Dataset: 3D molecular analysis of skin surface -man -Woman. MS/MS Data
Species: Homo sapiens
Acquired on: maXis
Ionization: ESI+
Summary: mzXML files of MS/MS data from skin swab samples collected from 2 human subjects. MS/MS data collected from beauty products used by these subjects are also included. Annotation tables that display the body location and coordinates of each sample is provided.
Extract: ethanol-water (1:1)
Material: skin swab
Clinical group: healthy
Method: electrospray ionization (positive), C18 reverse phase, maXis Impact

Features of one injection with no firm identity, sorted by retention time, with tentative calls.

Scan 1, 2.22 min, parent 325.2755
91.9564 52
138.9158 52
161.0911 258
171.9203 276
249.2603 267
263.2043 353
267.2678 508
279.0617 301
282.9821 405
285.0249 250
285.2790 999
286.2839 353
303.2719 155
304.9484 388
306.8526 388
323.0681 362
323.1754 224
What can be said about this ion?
Best ion formula, uncertain: C20H37O3+. This spectrum alone may not be enough to confirm it. Some main peaks are unassigned, so the spectrum may be mixed.

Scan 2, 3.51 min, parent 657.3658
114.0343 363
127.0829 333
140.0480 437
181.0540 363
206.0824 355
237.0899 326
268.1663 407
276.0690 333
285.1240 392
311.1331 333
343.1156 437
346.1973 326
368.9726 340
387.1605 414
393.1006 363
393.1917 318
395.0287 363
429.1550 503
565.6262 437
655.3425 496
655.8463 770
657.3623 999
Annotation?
Best ion formula, uncertain: C28H58NaO15+. Another ion of the same compound would help confirm this.

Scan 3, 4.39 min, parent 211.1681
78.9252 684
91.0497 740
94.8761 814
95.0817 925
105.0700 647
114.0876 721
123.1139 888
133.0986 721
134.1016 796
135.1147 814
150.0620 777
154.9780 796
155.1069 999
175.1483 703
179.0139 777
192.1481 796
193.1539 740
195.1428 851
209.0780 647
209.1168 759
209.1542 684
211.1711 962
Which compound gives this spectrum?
Best ion formula, uncertain: C13H23O2+. Some main peaks are unassigned, so the spectrum may be mixed.
